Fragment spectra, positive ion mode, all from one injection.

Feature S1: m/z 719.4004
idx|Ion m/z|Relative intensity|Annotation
1|439.3588|100.0|C30H47O2+
2|191.1814|91.6|C14H23+
3|203.1813|70.8|C15H23+
4|440.3615|38.0|
5|249.1860|31.9|C16H25O2+
6|205.1952|30.1|C15H25+
7|189.1653|20.7|C14H21+
8|204.1843|18.6|
9|192.1838|14.9|
10|235.1704|14.4|C15H23O2+
11|149.1313|13.4|
12|201.1624|11.1|
13|247.1707|10.4|C16H23O2+
14|206.2013|9.3|
Annotation: C39H59O12+; most likely C39H58O12 as [M+H]+. No structure assigned. Elutes at 329 s.

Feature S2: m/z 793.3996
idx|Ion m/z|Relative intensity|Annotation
1|439.3582|100.0|C30H47O2+
2|191.1808|84.6|C14H23+
3|203.1811|61.1|C15H23+
4|440.3613|30.3|
5|249.1858|26.9|C16H25O2+
6|205.1963|23.2|C15H25+
7|393.3510|19.7|C29H45+
8|189.1645|16.4|C14H21+
9|192.1840|12.6|
10|247.1703|11.4|C16H23O2+
11|201.1657|8.7|C15H21+
12|149.1337|8.6|C11H17+
13|217.1954|8.1|C16H25+
14|235.1701|8.0|C15H23O2+
Annotation: Ion formula probably C41H61O15+. Elutes at 325 s.
Candidates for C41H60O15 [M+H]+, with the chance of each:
Betavulgaroside II, CC1(C)CCC2(C(=O)O)CCC3(C)C(=CCC4C5(C)CCC(OC6OC(C(=O)O)C7OC(O)(C(=O)O)C(OCC(=O)O)OC7C6O)C(C)(C)C5CCC43C)C2C1 0.41
other 0.59

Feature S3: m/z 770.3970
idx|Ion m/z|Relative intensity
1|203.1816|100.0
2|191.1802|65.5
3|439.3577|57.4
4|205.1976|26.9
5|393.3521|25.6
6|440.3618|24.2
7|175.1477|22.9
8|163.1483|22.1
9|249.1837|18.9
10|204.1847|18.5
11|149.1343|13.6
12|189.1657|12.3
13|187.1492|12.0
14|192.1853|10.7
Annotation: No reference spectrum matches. No formula scored well. By mass alone: 149.1343 C11H17+. Elutes at 324 s.

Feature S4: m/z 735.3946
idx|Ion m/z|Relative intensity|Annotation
1|409.3476|100.0|C29H45O+
2|437.3421|92.2|C30H45O2+
3|203.1807|77.9|C15H23+
4|141.0188|50.9|C6H5O4+
5|455.3527|49.0|C30H47O3+
6|189.1650|45.8|C14H21+
7|201.1644|40.9|C15H21+
8|438.3457|38.7|
9|410.3513|33.3|
10|149.1334|33.1|C11H17+
11|391.3376|25.5|C29H43+
12|171.0300|25.4|C7H7O5+
13|177.1643|25.1|C13H21+
14|217.0345|21.8|C8H9O7+
Annotation: C39H59O13+; most likely C39H58O13 as [M+H]+. No structure assigned. Elutes at 357 s.

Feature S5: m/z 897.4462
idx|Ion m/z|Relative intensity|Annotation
1|437.3427|100.0|C30H45O2+
2|409.3474|90.2|C29H45O+
3|455.3532|59.9|C30H47O3+
4|203.1808|43.8|C15H23+
5|438.3450|33.8|
6|410.3502|30.7|
7|149.1339|27.6|C11H17+
8|189.1660|24.3|C14H21+
9|456.3542|22.2|
10|141.0205|21.6|C6H5O4+
11|201.1649|18.5|C15H21+
12|391.3375|18.2|C29H43+
13|397.3116|15.4|C27H41O2+
14|207.1757|15.2|C14H23O+
Annotation: Ion formula probably C45H69O18+. Elutes at 306 s.

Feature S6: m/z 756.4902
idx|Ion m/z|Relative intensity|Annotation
1|756.4906|100.0|C40H71NO10P+ (precursor)
2|184.0735|90.9|C5H15NO4P+
3|365.1119|9.9|
4|335.2578|8.5|C21H35O3+
5|313.2824|5.8|
6|185.0774|5.6|
7|417.2430|5.5|C21H38O6P+
8|314.2850|5.4|C22H36N+
9|312.7735|5.2|
10|200.1269|5.1|
11|733.9802|4.8|
12|337.1064|4.7|
13|87.0471|4.6|
14|649.4250|4.3|C37H62O7P+
Annotation: Tentatively the lipid PS 34:4 (C40H70NO10P, [M+H]+). A better scan would help confirm this. Elutes at 616 s.

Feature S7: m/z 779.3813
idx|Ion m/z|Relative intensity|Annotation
1|423.3264|100.0|C29H43O2+
2|191.1814|40.1|C14H23+
3|233.1539|35.4|C15H21O2+
4|424.3303|33.3|
5|141.0190|29.1|C6H5O4+
6|159.0304|25.4|C6H7O5+
7|189.1650|25.1|C14H21+
8|187.1490|24.8|C14H19+
9|263.0427|16.8|C9H11O9+
10|219.1395|13.7|C14H19O2+
11|177.0401|9.8|C6H9O6+
12|205.1960|9.2|C15H25+
13|203.1814|8.7|C15H23+
14|245.0302|8.4|C9H9O8+
Annotation: Ion formula probably C40H59O15+. Elutes at 370 s.

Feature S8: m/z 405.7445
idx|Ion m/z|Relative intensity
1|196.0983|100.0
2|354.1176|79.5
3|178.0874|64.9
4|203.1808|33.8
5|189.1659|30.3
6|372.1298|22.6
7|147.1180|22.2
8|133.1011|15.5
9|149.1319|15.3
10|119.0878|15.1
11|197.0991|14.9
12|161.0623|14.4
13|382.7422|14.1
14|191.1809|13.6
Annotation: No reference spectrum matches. No formula scored well. Elutes at 320 s.

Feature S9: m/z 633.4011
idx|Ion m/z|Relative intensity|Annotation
1|191.1804|100.0|C14H23+
2|203.1814|64.3|C15H23+
3|439.3564|49.7|C30H47O2+
4|249.1870|39.3|C16H25O2+
5|189.1645|30.7|C14H21+
6|440.3635|25.7|
7|205.1923|17.7|
8|192.1820|12.3|
9|221.1900|11.1|C15H25O+
10|135.1179|11.1|C10H15+
11|235.1715|10.1|C15H23O2+
12|201.1653|8.4|C15H21+
13|393.3542|8.2|C29H45+
14|109.1011|7.0|C8H13+
Annotation: Likely Calenduloside E, CC1(C)CCC2(C(=O)O)CCC3(C)C(=CCC4C5(C)CCC(OC6OC(C(=O)O)C(O)C(O)C6O)C(C)(C)C5CCC43C)C2C1 or a close isomer (C36H56O9, [M+H]+). Elutes at 397 s.
Candidates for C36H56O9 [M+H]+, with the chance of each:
Calenduloside E, CC1(C)CCC2(C(=O)O)CCC3(C)C(=CCC4C5(C)CCC(OC6OC(C(=O)O)C(O)C(O)C6O)C(C)(C)C5CCC43C)C2C1 0.78
CC1CCC2(C(=O)O)CCC3(C)C(=CCC4C5(C)CCC(OC(=O)C(O)C(O)C(O)C(O)C=O)C(C)(C)C5CCC43C)C2C1C 0.04
other 0.18

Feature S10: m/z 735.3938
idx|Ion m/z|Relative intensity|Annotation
1|409.3486|100.0|C29H45O+
2|203.1807|83.7|C15H23+
3|437.3418|80.4|C30H45O2+
4|189.1653|54.2|C14H21+
5|141.0192|45.6|C6H5O4+
6|201.1649|44.7|C15H21+
7|455.3512|36.5|C30H47O3+
8|149.1335|36.5|C11H17+
9|163.1496|30.1|C12H19+
10|410.3503|26.7|
11|438.3479|26.1|
12|205.1607|25.9|C14H21O+
13|177.1649|25.7|C13H21+
14|171.0292|24.4|C7H7O5+
Annotation: C39H59O13+; most likely C39H58O13 as [M+H]+. No structure assigned. Class: Prenol lipids. Elutes at 306 s.

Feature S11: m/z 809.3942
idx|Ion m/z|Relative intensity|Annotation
1|437.3419|100.0|C30H45O2+
2|409.3472|53.9|C29H45O+
3|455.3527|41.8|C30H47O3+
4|203.1804|40.1|C15H23+
5|438.3449|25.3|
6|189.1655|24.2|C14H21+
7|141.0193|23.5|C6H5O4+
8|391.3376|22.3|C29H43+
9|149.1338|20.1|C11H17+
10|201.1658|18.4|C15H21+
11|410.3512|14.8|
12|177.1654|13.1|C13H21+
13|397.3111|12.5|C27H41O2+
14|456.3576|12.4|
Annotation: Ion formula probably C41H61O16+. Elutes at 304 s.
Candidates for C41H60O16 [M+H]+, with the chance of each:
CC1(C)CCC2(C(=O)O)CCC3(C)C(=CCC4C5(C)CCC(OC6OC(C(=O)O)C7OC(O)(C(=O)O)C(OCC(=O)O)OC7C6O)C(C)(CO)C5CCC43C)C2C1 (in silico) 0.13
other 0.87

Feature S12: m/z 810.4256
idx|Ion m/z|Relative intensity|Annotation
1|439.3569|100.0|C30H47O2+
2|205.1960|46.2|C15H25+
3|440.3620|33.9|
4|191.1810|33.3|C14H23+
5|247.1697|25.6|C16H23O2+
6|201.1645|20.5|C15H21+
7|203.1814|19.2|C15H23+
8|393.3528|15.1|C29H45+
9|189.1637|13.6|C14H21+
10|149.1333|13.0|C11H17+
11|377.0343|11.2|
12|261.1866|10.6|C17H25O2+
13|235.1711|9.8|C15H23O2+
14|177.1653|9.8|C13H21+
Annotation: Ion formula probably C41H64NO15+. Elutes at 395 s.
Candidates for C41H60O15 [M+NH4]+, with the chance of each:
Betavulgaroside II, CC1(C)CCC2(C(=O)O)CCC3(C)C(=CCC4C5(C)CCC(OC6OC(C(=O)O)C7OC(O)(C(=O)O)C(OCC(=O)O)OC7C6O)C(C)(C)C5CCC43C)C2C1 0.19
CC1(C)CCC2(C(=O)OC3OC(C(=O)O)C(O)C(O)C3O)CCC3(C)C(=CCC4C5(C)CCC(OC6OC(C(=O)O)C(=O)OC6O)C(C)(C)C5CCC43C)C2C1 (in silico) 0.03
other 0.78

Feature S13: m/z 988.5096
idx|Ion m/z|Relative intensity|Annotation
1|439.3583|100.0|C30H47O2+
2|440.3621|31.0|
3|205.1965|22.7|C15H25+
4|375.0545|21.2|
5|247.1706|18.1|C16H23O2+
6|191.1807|17.5|C14H23+
7|177.0408|11.5|C6H9O6+
8|203.1815|10.2|C15H23+
9|393.3525|8.7|C29H45+
10|261.1868|8.1|C17H25O2+
11|149.1335|5.4|C11H17+
12|201.1654|5.3|C15H21+
13|159.0299|5.1|C6H7O5+
14|441.3636|5.0|
Annotation: C48H78NO20+; most likely C48H74O20 as [M+NH4]+. No structure assigned. Elutes at 343 s.

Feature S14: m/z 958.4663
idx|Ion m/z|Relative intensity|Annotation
1|423.3269|100.0|C29H43O2+
2|424.3291|31.4|
3|439.3578|20.0|C30H47O2+
4|191.1804|19.9|C14H23+
5|361.0385|16.5|
6|205.1968|16.1|C15H25+
7|141.0191|15.3|C6H5O4+
8|219.1393|15.2|C14H19O2+
9|159.0301|15.2|C6H7O5+
10|231.1397|12.0|C15H19O2+
11|263.0412|8.9|C9H11O9+
12|377.3220|7.9|C28H41+
13|203.1809|7.1|C15H23+
14|245.1550|6.7|C16H21O2+
Annotation: C46H72NO20+; most likely C46H68O20 as [M+NH4]+. No structure assigned. Elutes at 312 s.
Candidates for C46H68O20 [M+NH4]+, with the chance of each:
Betavulgaroside VIII, C=C1CCC2(C(=O)OC3OC(CO)C(O)C(O)C3O)CCC3(C)C(=CCC4C5(C)CCC(OC6OC(C(=O)O)C(O)C(OC(OCC(=O)O)C(O)C(=O)O)C6O)C(C)(C)C5CCC43C)C2C1 0.28
other 0.72

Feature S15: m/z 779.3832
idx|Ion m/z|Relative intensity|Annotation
1|423.3266|100.0|C29H43O2+
2|191.1810|41.4|C14H23+
3|424.3300|34.4|
4|233.1548|32.5|C15H21O2+
5|141.0190|29.8|C6H5O4+
6|187.1497|25.7|C14H19+
7|189.1644|21.9|C14H21+
8|159.0302|19.9|C6H7O5+
9|203.1797|15.4|C15H23+
10|263.0401|13.3|C9H11O9+
11|219.1384|12.9|C14H19O2+
12|192.1848|9.3|
13|439.3572|8.4|C30H47O2+
14|205.1963|8.4|C15H25+
Annotation: Ion formula probably C40H59O15+. Elutes at 312 s.

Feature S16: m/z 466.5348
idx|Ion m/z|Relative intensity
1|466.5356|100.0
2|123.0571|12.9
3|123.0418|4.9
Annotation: Ion formula probably C32H68N+. A better scan would help confirm this. Elutes at 520 s.

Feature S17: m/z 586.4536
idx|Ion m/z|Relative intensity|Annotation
1|133.0871|100.0|C6H13O3+
2|177.1136|51.4|C8H17O4+
3|89.0610|49.9|C4H9O2+
4|569.4240|22.5|C29H61O10+ (loss of NH3)
5|155.1810|18.4|C11H23+
6|199.2085|16.6|C13H27O+
7|243.2307|16.6|
8|586.4569|16.3|C29H64NO10+ (precursor)
9|415.2551|14.8|C18H39O10+
10|287.2596|11.4|C17H35O3+
11|85.1032|10.9|C6H13+
12|134.0886|9.2|
13|570.4352|7.7|
14|221.1348|7.1|C17H17+
Annotation: [M+NH4]+ of C29H60O10; a weak lead is CCCCCCCCCCCOCCOCCOCCOCCOCCOCCOCCOCCOCCO or something close to it. Elutes at 448 s.
Candidates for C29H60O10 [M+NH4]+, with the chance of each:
CCCCCCCCCCCOCCOCCOCCOCCOCCOCCOCCOCCOCCO 0.68
other 0.32

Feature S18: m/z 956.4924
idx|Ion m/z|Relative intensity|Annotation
1|423.3277|100.0|C29H43O2+
2|439.3592|56.6|C30H47O2+
3|191.1817|48.4|C14H23+
4|205.1959|34.2|C15H25+
5|424.3290|31.0|
6|280.0667|20.2|C9H14NO9+
7|956.4902|18.7|C47H74NO19+ (precursor)
8|219.1377|17.9|C14H19O2+
9|262.0574|17.7|C9H12NO8+
10|203.1815|16.6|C15H23+
11|440.3658|13.8|
12|377.3238|13.6|C28H41+
13|338.0726|12.0|C11H16NO11+
14|231.1405|11.8|C15H19O2+
Annotation: Ion formula probably C47H74NO19+. Class: Prenol lipids. Elutes at 309 s.

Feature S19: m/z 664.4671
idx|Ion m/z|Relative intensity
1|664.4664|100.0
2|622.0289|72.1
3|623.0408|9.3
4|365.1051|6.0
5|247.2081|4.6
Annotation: Ion formula probably C40H64NaO6+. What was isolated is the M+1 isotope of that ion. Elutes at 486 s.

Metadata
Source given for the study: food metagenome
MS platform: maXis
Extract: ethanol
Material: food and beverage
Method: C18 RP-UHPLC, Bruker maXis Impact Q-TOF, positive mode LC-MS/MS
Data set: Global Foodomics dataset 3500
Keywords: food
